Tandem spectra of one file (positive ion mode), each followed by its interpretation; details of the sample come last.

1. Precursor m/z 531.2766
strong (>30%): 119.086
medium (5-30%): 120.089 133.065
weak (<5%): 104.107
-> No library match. Ranked ion formulas (unconfirmed): C21H43N2O13+ (100% of fragment height). Low-mass fragments fit 119.086 C9H11+. tR 338 s.

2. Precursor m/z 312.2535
strong (>30%): 57.070 [C4H9+] 70.065 [C4H8N+] 71.086 [C5H11+] 81.070 [C6H9+] 95.086 [C7H11+] 140.144 [C9H18N+ loss of C9H16O3] 198.150 [C11H20NO2+ loss of C7H14O] 270.279 271.283 312.254 [C18H34NO3+ (precursor)]
medium (5-30%): 55.055 [C4H7+] 57.034 [C3H5O+] 58.029 [C2H4NO+] 58.066 [C3H8N+] 67.055 [C5H7+] 69.070 [C5H9+] 83.086 [C6H11+] 84.045 [C4H6NO+] 85.101 [C6H13+] 93.070 [C7H9+] 97.101 [C7H13+] 109.101 [C8H13+] 121.102 [C9H13+ loss of C9H21NO3] 123.117 [C9H15+ loss of C9H19NO3] 135.117 [C10H15+ loss of C8H19NO3] 141.147 158.154 [C9H20NO+ loss of C9H14O2] 168.175 [C11H22N+ loss of C7H12O3] 170.118 [C9H16NO2+ loss of C9H18O] 180.139 [C11H18NO+ loss of C7H16O2] 182.191 [C12H24N+ loss of C6H10O3] 199.153
weak (<5%): 62.061 [C2H8NO+] 156.102 [C8H14NO2+ loss of C10H20O] 184.134 [C10H18NO2+ loss of C8H16O] 272.286
-> Tentative composition C18H34NO3+. tR 339 s.

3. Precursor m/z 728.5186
strong (>30%): 86.097 [C5H12N+] 146.982 [C2H5NaO4P+] 184.074
medium (5-30%): 57.070 [C4H9+] 71.086 [C5H11+] 81.070 [C6H9+] 95.086 [C7H11+] 545.456
weak (<5%): 60.081 67.055 69.070 71.073 83.086 85.101 [C6H13+] 97.101 109.101 [C8H13+] 125.000 339.290 523.474 546.460 669.447
-> Tentative composition C38H76NNaO8P+. tR 337 s.

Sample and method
Species: Mus musculus
Mass spectrometer: Q Exactive
Study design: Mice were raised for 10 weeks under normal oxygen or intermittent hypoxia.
Sample metadata: material: pulmonary artery
Project: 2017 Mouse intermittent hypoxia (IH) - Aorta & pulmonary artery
Tags: intermittent hypoxia, Pulmonary Artery, Aorta
